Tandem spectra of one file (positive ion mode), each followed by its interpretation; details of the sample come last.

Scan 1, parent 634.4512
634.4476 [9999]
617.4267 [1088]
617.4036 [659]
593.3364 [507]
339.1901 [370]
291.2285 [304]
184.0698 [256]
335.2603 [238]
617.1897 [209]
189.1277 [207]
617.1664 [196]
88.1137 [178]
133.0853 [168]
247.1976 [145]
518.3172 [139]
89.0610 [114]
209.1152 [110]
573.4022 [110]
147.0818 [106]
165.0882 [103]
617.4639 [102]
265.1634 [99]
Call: Best ion formula, uncertain: C33H64NO10+. A better scan would help confirm this. tR 1.5 min.

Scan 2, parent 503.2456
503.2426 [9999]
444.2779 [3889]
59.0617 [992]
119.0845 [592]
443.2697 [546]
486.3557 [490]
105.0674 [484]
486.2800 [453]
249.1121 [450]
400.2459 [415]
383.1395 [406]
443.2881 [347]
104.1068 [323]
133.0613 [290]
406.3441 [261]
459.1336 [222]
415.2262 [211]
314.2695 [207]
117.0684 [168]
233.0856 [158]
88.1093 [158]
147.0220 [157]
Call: Low-mass fragments fit 119.0845 C9H11+, 104.1068 C5H14NO+. tR 1.6 min.

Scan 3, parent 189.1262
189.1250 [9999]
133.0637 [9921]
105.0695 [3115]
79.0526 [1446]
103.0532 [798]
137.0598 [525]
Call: Precursor loses C4H8 to 133.0637. Low-mass fragments fit 105.0695 C8H9+, 103.0532 C8H7+. Tentative formulas, best first: C13H17O+ (68% of fragment height). tR 1.6 min.

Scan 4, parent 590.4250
590.4238 [9999] (C31H60NO9+ (precursor))
573.4003 [2529] (C31H57O9+ (NH3 lost))
531.2476 [897]
291.2296 [474] (C19H31O2+)
447.2516 [353]
247.2083 [353]
133.0854 [301]
177.1091 [203]
407.2572 [191]
89.0631 [166]
529.3503 [145]
427.2982 [145]
146.9795 [137]
165.0892 [117]
353.2153 [112] (C16H33O8+)
510.4442 [111]
85.1005 [106] (C6H13+)
588.5174 [94]
312.2264 [93]
335.2733 [84]
209.1167 [81]
531.2831 [79]
Call: [M+NH4]+ of C31H56O9; best candidate, uncertain: CCCCCCCCCc1ccc(OCCOCCOCCOCCOCCOCCOCCOCCO)cc1. A better scan would help confirm this. tR 1.5 min.
Candidates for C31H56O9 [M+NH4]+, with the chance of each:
  0.56 CCCCCCCCCc1ccc(OCCOCCOCCOCCOCCOCCOCCOCCO)cc1
  0.03 CCCCC(CCCC)c1ccc(OCCOCCOCCOCCOCCOCCOCCOCCO)cc1
  0.41 other

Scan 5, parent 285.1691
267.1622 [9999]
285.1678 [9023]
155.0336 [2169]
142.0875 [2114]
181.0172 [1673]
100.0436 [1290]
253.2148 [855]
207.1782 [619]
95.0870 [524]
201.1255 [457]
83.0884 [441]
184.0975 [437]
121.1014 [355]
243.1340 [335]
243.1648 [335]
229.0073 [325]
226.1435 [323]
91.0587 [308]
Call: Best ion formula, uncertain: C15H25O5+. This spectrum alone may not be enough to confirm it. tR 1.5 min.

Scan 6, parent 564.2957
547.2667 [9999] (C33H39O7+ (NH3 lost))
564.2932 [5092] (C33H42NO7+ (precursor))
119.0852 [2463] (C9H11+)
413.1904 [883]
279.1205 [854] (C15H19O5+)
133.0635 [416]
Call: Best ion formula, uncertain: C33H42NO7+. tR 1.5 min.

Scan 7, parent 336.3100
151.0957 [9999] (C6H15O4+)
319.2835 [4929] (C18H39O4+ (NH3 lost))
336.3112 [4069] (C18H42NO4+ (precursor))
89.0594 [1942]
133.0860 [779]
Call: [M+NH4]+ of C18H38O4; probably Triethylene Glycol Monododecyl Ether, CCCCCCCCCCCCOCCOCCOCCO or a near isomer. tR 1.8 min.
Candidates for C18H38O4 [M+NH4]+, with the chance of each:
  0.80 Triethylene Glycol Monododecyl Ether, CCCCCCCCCCCCOCCOCCOCCO
  0.03 2-[2-[2-(10-methylundecoxy)ethoxy]ethoxy]ethanol, CC(C)CCCCCCCCCOCCOCCOCCO
  0.17 other

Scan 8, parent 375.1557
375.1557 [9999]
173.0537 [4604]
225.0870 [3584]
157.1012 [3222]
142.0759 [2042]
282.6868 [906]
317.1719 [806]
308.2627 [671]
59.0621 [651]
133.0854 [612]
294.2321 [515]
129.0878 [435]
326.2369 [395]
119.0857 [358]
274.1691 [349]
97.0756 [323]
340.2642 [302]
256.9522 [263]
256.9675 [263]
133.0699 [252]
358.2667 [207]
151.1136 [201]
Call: Low-mass fragments fit 157.1012 C12H13+, 119.0857 C9H11+, 97.0756 C5H9N2+. tR 1.5 min.

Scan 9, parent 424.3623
424.3601 [9999] (C22H50NO6+ (precursor))
239.1488 [8813] (C10H23O6+)
407.3360 [4597] (C22H47O6+ (NH3 lost))
133.0858 [1817]
89.0605 [1153]
177.1109 [534]
Call: [M+NH4]+ of C22H46O6; probably Laureth-5, CCCCCCCCCCCCOCCOCCOCCOCCOCCO or a near isomer. Likely class: Organooxygen compounds. tR 1.7 min.
Candidates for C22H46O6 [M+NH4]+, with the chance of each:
  0.78 Laureth-5, CCCCCCCCCCCCOCCOCCOCCOCCOCCO
  0.04 CCCCCCCCCCC(C)OCCOCCOCCOCCOCCO
  0.18 other

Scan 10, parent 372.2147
159.1157 [9999] (C12H15+)
372.2183 [2993] (C22H30NO4+ (precursor))
205.1198 [2917]
133.0629 [1903]
355.1954 [1478]
323.2593 [1061]
355.2828 [1005]
309.1815 [657]
144.0924 [652]
355.1768 [556]
131.0838 [526]
355.1061 [522]
337.2758 [440]
157.1005 [434] (C12H13+)
337.3168 [431]
Call: Best ion formula, uncertain: C22H30NO4+. A better scan would help confirm this. tR 1.5 min.

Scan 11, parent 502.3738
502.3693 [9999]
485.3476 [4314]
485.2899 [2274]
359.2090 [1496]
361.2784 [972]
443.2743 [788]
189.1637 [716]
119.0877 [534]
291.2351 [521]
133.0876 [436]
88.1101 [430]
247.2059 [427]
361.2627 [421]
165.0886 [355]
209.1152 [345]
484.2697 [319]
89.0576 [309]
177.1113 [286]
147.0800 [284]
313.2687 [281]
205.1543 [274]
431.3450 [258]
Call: Best ion formula, uncertain: C27H52NO7+. A better scan would help confirm this. tR 1.5 min.

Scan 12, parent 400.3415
400.3418 [9999] (C23H46NO4+ (precursor))
85.0297 [1468]
341.2687 [1407] (C20H37O4+ (C3H9N lost))
239.2361 [299] (C16H31O+)
144.1010 [202] (C7H14NO2+)
60.0835 [161]
257.2484 [60] (C16H33O2+)
Call: Ion formula C23H46NO4+; adduct and structure open. tR 1.6 min.

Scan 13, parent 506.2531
489.2261 [9999] (C30H33O6+ (NH3 lost))
506.2538 [3108] (C30H36NO6+ (precursor))
105.0692 [1662] (C8H9+)
369.1697 [1274] (C22H25O5+)
249.1115 [1248] (C14H17O4+)
365.2652 [782]
119.0490 [458] (C8H7O+)
293.0997 [395]
383.1481 [300]
Call: Best ion formula, uncertain: C30H36NO6+. tR 1.5 min.

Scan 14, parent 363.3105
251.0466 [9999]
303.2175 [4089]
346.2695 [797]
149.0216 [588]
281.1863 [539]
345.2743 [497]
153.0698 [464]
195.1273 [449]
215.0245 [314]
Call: Best ion formula, uncertain: C20H43O5+. Some main peaks are unassigned, so the spectrum may be mixed. tR 1.9 min.

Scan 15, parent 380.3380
195.1217 [9999] (C8H19O5+)
363.3099 [7919] (C20H43O5+ (NH3 lost))
380.3358 [5678] (C20H46NO5+ (precursor))
133.0854 [1622]
89.0602 [1454]
102.1278 [1316]
177.1114 [540]
151.0956 [377]
Call: [M+NH4]+ of C20H42O5; probably 3,6,9,12-Tetraoxatetracosan-1-ol, CCCCCCCCCCCCOCCOCCOCCOCCO or a near isomer. tR 1.8 min.
Candidates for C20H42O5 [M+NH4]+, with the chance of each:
  0.79 3,6,9,12-Tetraoxatetracosan-1-ol, CCCCCCCCCCCCOCCOCCOCCOCCO
  0.04 2-[2-[2-[2-(3-methylundecoxy)ethoxy]ethoxy]ethoxy]ethanol, CCCCCCCCC(C)CCOCCOCCOCCOCCO
  0.17 other

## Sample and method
Study design: Tibialis anterior muscle from wild type mice and mdx/mTR mice, a model of muscular dystrophy, was profiled by metabolomics and shotgun lipidomics. The two genotype groups (6 mice each) are compared.
Run type: pooled QC
Method: positive mode
Dataset: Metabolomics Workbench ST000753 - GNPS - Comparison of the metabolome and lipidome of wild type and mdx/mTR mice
